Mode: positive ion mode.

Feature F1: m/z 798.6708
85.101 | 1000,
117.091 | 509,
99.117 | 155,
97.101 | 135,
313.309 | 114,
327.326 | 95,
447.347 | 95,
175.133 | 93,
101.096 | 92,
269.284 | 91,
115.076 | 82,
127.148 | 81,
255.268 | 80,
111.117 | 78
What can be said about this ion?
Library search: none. No confident formula. Small ions: 127.148 C9H19+, 111.117 C8H15+, 99.117 C7H15+, 97.101 C7H13+, 85.101 C6H13+. Elutes at 7.2 min.

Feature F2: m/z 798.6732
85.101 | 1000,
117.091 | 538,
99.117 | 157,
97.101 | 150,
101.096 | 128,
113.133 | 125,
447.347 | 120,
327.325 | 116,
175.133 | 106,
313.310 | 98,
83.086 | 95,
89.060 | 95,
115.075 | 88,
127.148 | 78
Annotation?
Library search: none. No confident formula. Small ions: 127.148 C9H19+, 113.133 C8H17+, 99.117 C7H15+, 97.101 C7H13+, 89.060 C4H9O2+, 85.101 C6H13+, 83.086 C6H11+. Elutes at 7.2 min.

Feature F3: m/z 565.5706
282.279 | 1000 "C18H36NO+",
310.310 | 943 "C20H40NO+",
281.295 | 305 "C18H37N2+",
309.326 | 271 "C20H41N2+",
299.305 | 235 "C18H39N2O+",
327.337 | 215 "C20H43N2O+",
565.567 | 189 "precursor"
Annotation?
[M+H]+ of C36H72N2O2; probably N-[2-(hexadecanoylamino)ethyl]octadecanamide, CCCCCCCCCCCCCCCCCC(=O)NCCNC(=O)CCCCCCCCCCCCCCC or a near isomer. (p = 0.73). Elutes at 7.2 min.
Possible structures for C36H72N2O2 [M+H]+ (probability): N-[2-(hexadecanoylamino)ethyl]octadecanamide, CCCCCCCCCCCCCCCCCC(=O)NCCNC(=O)CCCCCCCCCCCCCCC, p=0.73; not listed, p=0.27

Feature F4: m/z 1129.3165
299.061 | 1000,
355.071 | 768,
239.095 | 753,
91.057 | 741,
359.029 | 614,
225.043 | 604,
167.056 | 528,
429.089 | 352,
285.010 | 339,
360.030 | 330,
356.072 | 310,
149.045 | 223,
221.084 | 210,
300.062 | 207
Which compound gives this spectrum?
Reads as siloxane background ion. (p = 0.95). Elutes at 7.2 min.

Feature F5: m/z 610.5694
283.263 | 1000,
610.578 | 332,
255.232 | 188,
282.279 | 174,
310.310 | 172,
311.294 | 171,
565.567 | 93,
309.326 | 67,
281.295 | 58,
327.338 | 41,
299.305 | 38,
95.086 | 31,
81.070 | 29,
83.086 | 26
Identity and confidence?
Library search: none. Ranked ion formulas (unconfirmed): C38H77NO2P+ (74% of fragment height). Elutes at 7.3 min.

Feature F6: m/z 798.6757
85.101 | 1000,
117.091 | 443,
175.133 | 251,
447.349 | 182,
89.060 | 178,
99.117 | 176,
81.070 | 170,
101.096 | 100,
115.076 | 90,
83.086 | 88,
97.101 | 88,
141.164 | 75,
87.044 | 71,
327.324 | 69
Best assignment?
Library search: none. No confident formula. Small ions: 141.164 C10H21+, 99.117 C7H15+, 97.101 C7H13+, 89.060 C4H9O2+, 87.044 C4H7O2+, 85.101 C6H13+, 83.086 C6H11+, 81.070 C6H9+. Commonly read as 89.060 (polyethylene glycol unit), though other structures fit. Elutes at 7.3 min.

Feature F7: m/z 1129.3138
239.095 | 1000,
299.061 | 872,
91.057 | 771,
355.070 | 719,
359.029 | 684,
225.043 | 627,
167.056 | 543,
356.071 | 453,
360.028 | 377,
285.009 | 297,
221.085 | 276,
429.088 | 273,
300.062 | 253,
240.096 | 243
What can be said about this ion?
Reads as siloxane background ion. (p = 0.95). Elutes at 7.3 min.

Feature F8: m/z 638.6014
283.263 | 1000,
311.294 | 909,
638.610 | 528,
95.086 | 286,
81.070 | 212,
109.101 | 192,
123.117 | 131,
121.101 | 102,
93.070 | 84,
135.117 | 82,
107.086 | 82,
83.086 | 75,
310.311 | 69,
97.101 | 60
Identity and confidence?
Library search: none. No confident formula. Small ions: 135.117 C10H15+, 123.117 C9H15+, 121.101 C9H13+, 109.101 C8H13+, 107.086 C8H11+, 97.101 C7H13+, 95.086 C7H11+, 93.070 C7H9+, 83.086 C6H11+, 81.070 C6H9+. Elutes at 7.3 min.

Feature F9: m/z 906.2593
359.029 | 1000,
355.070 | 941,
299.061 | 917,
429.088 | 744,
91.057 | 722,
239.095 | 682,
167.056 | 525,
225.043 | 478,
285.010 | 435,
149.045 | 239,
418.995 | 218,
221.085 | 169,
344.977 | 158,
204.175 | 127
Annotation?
Reads as siloxane background ion. (p = 0.95). Elutes at 7.3 min.

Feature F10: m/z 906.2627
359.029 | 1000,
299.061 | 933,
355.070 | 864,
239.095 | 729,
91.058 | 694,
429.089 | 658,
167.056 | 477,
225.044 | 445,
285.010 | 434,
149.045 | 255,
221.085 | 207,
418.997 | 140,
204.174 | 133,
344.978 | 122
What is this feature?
Reads as siloxane background ion. (p = 0.95). Elutes at 7.3 min.

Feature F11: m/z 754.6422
85.101 | 1000 "C6H13+",
117.091 | 374 "C6H13O2+",
447.346 | 137,
255.268 | 135 "C17H35O+",
313.310 | 131 "C20H41O2+",
97.101 | 125 "C7H13+",
99.117 | 125 "C7H15+",
83.086 | 106 "C6H11+",
111.117 | 104 "C8H15+",
269.284 | 91 "C18H37O+",
211.242 | 91 "C15H31+",
327.325 | 86 "C21H43O2+",
113.132 | 83 "C8H17+",
95.086 | 81 "C7H11+"
Best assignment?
C41H88NO10+; most likely C41H84O10 as [M+NH4]+. No structure assigned. (p = 0.85). Elutes at 7.3 min.
Possible structures for C41H84O10 [M+NH4]+ (probability): CCCCCCCCCCCCCCOCC(C)OCC(C)OCC(C)OCC(C)OCC(C)OCC(C)OCC(C)OCC(C)OCC(C)O (in silico), p=0.20; not listed, p=0.80

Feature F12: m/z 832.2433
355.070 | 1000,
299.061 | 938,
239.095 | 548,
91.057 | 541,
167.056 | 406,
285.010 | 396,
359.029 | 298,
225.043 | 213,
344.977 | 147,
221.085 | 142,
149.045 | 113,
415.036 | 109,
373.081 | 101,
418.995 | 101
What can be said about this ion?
Reads as siloxane background ion. (p = 0.95). Elutes at 7.3 min.

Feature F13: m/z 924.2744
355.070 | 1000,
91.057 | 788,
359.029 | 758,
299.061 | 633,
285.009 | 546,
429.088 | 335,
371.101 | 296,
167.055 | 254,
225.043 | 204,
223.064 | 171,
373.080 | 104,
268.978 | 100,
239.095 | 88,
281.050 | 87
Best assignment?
Reads as siloxane background ion. (p = 0.95). Elutes at 7.3 min.

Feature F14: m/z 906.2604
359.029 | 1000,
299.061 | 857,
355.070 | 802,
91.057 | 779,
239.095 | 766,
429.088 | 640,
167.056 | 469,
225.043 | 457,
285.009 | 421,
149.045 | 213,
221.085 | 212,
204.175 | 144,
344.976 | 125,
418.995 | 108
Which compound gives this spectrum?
Reads as siloxane background ion. (p = 0.95). Elutes at 7.3 min.

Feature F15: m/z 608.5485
89.060 | 1000,
163.097 | 936 "C7H15O4+",
149.081 | 385 "C6H13O4+",
255.143 | 326 "C10H23O7+",
131.070 | 301 "C6H11O3+",
75.044 | 292 "C3H7O2+",
95.086 | 287 "C7H11+",
107.070 | 285 "C4H11O3+",
367.268 | 242 "C18H39O7+",
81.070 | 185 "C6H9+",
479.394 | 166 "C26H55O7+",
109.101 | 147 "C8H13+",
91.075 | 146 "C4H11O2+",
133.086 | 137
Identity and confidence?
C34H74NO7+; most likely C34H70O7 as [M+NH4]+. No structure assigned. (p = 0.84). Elutes at 7.3 min.

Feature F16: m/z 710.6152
85.101 | 1000 "C6H13+",
117.091 | 383 "C6H13O2+",
327.326 | 222 "C21H43O2+",
269.284 | 193 "C18H37O+",
211.243 | 170 "C15H31+",
99.117 | 144 "C7H15+",
97.101 | 143 "C7H13+",
175.133 | 102 "C9H19O3+",
447.347 | 96,
83.086 | 93 "C6H11+",
141.164 | 85 "C10H21+",
113.132 | 79 "C8H17+",
111.117 | 77 "C8H15+",
127.148 | 60 "C9H19+"
Identity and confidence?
Ion formula probably C39H84NO9+. (p = 0.54). Elutes at 7.4 min.

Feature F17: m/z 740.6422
351.217 | 1000 "C20H31O5+",
167.107 | 626 "C10H15O2+",
333.206 | 445 "C20H29O4+",
203.128 | 292 "C10H19O4+",
369.228 | 264 "C20H33O6+",
481.352 | 176,
139.112 | 143 "C9H15O+",
121.101 | 120 "C9H13+",
307.227 | 116 "C19H31O3+",
305.211 | 103 "C19H29O3+",
463.340 | 90,
81.070 | 72 "C6H9+",
287.200 | 60 "C19H27O2+",
95.086 | 53 "C7H11+"
Best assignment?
Ion formula probably C44H86NO7+. Elutes at 7.4 min.

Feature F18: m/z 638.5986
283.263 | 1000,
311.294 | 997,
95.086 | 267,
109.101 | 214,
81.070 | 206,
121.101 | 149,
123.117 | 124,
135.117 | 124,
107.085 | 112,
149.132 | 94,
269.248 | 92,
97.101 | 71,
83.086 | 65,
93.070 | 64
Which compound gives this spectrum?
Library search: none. No confident formula. Small ions: 149.132 C11H17+, 135.117 C10H15+, 123.117 C9H15+, 121.101 C9H13+, 109.101 C8H13+, 107.085 C8H11+, 97.101 C7H13+, 95.086 C7H11+, 93.070 C7H9+, 83.086 C6H11+, 81.070 C6H9+. Elutes at 7.4 min.

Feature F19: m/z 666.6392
311.294 | 1000 "C20H39O2+",
666.641 | 285 "precursor",
151.097 | 160 "C6H15O4+",
89.060 | 77,
343.241 | 40,
307.263 | 40,
85.101 | 31,
95.086 | 26,
97.101 | 25,
283.263 | 22,
133.086 | 22
What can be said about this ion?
Ion formula probably C42H84NO4+. Elutes at 7.4 min.

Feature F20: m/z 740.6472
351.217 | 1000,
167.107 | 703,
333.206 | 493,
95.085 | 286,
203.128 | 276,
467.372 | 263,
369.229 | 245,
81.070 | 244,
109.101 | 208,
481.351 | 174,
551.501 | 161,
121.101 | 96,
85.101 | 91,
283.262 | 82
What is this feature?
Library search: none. No confident formula. Small ions: 121.101 C9H13+, 109.101 C8H13+, 95.085 C7H11+, 85.101 C6H13+, 81.070 C6H9+. Elutes at 7.4 min.

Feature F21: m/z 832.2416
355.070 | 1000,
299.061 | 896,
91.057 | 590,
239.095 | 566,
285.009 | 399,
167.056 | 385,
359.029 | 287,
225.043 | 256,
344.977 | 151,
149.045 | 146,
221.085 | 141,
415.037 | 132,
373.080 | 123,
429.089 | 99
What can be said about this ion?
Reads as siloxane background ion. (p = 0.95). Elutes at 7.4 min.

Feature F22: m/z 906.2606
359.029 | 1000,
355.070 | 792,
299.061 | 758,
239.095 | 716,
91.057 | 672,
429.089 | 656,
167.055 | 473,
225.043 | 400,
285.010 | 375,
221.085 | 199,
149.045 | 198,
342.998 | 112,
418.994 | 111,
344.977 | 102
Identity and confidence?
Reads as siloxane background ion. (p = 0.95). Elutes at 7.4 min.

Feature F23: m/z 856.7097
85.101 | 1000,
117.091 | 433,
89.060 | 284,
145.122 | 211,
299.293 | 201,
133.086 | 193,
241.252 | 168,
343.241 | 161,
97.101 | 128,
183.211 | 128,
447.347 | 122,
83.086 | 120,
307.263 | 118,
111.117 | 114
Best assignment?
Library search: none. No confident formula. Small ions: 111.117 C8H15+, 97.101 C7H13+, 89.060 C4H9O2+, 85.101 C6H13+, 83.086 C6H11+. Commonly read as 89.060 (polyethylene glycol unit), though other structures fit. Elutes at 7.4 min.

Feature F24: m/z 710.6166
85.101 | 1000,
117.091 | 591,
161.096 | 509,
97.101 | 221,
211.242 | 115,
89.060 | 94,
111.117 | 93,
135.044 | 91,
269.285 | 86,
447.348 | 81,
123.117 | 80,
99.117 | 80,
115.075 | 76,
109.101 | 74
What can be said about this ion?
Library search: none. No confident formula. Small ions: 123.117 C9H15+, 111.117 C8H15+, 109.101 C8H13+, 99.117 C7H15+, 97.101 C7H13+, 89.060 C4H9O2+, 85.101 C6H13+. Elutes at 7.5 min.

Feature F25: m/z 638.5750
519.477 | 1000 "C34H63O3+",
277.180 | 510 "C17H25O3+",
283.263 | 504 "C18H35O2+",
311.294 | 460 "C20H39O2+",
165.128 | 259 "C11H17O+",
547.472 | 227,
249.185 | 219 "C16H25O2+",
463.414 | 214 "C30H55O3+",
529.461 | 163,
123.115 | 124,
133.101 | 114 "C10H13+",
221.118 | 110 "C13H17O3+",
193.122 | 91 "C12H17O2+",
147.117 | 90 "C11H15+"
What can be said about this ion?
C39H76NO5+; most likely C39H72O5 as [M+NH4]+. No structure assigned. A better scan would help confirm this. (p = 0.81). Elutes at 7.5 min.

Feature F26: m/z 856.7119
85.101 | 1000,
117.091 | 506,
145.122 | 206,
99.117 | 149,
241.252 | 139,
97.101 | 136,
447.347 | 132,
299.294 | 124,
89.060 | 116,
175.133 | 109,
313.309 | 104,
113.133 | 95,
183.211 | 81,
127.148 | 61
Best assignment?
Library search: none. No confident formula. Small ions: 127.148 C9H19+, 113.133 C8H17+, 99.117 C7H15+, 97.101 C7H13+, 89.060 C4H9O2+, 85.101 C6H13+. Elutes at 7.5 min.

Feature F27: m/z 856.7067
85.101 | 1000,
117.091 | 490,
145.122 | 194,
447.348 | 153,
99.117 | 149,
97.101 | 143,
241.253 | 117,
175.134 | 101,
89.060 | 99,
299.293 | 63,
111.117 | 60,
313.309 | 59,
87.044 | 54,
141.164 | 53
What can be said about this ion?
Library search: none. No confident formula. Small ions: 141.164 C10H21+, 111.117 C8H15+, 99.117 C7H15+, 97.101 C7H13+, 89.060 C4H9O2+, 87.044 C4H7O2+, 85.101 C6H13+. Elutes at 7.5 min.

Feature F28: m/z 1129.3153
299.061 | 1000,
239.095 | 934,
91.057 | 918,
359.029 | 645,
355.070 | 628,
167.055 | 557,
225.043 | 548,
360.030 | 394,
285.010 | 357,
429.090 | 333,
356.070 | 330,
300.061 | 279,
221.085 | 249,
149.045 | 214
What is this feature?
Reads as siloxane background ion. (p = 0.95). Elutes at 7.5 min.

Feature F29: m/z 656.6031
95.086 | 1000 "C7H11+",
109.101 | 822 "C8H13+",
81.070 | 636 "C6H9+",
121.101 | 478 "C9H13+",
123.117 | 455 "C9H15+",
135.117 | 420 "C10H15+",
107.086 | 416 "C8H11+",
149.133 | 335 "C11H17+",
133.101 | 334 "C10H13+",
93.070 | 278 "C7H9+",
119.086 | 262 "C9H11+",
147.117 | 250 "C11H15+",
105.070 | 236 "C8H9+",
161.132 | 226 "C12H17+"
What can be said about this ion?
C43H78NO3+; most likely C43H74O3 as [M+NH4]+. No structure assigned. (p = 0.81). Elutes at 7.5 min.

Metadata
Source: Amycolatopsis
MS platform: Q-Exactive
Study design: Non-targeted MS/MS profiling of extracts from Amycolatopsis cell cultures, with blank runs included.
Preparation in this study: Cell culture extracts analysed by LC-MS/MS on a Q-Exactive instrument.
Material: cell culture extract
Method: Q-Exactive LC-MS/MS
Title: Amycolatopsis Extracts
Tags: Amycolatopsis, LC-MS/MS, extracts
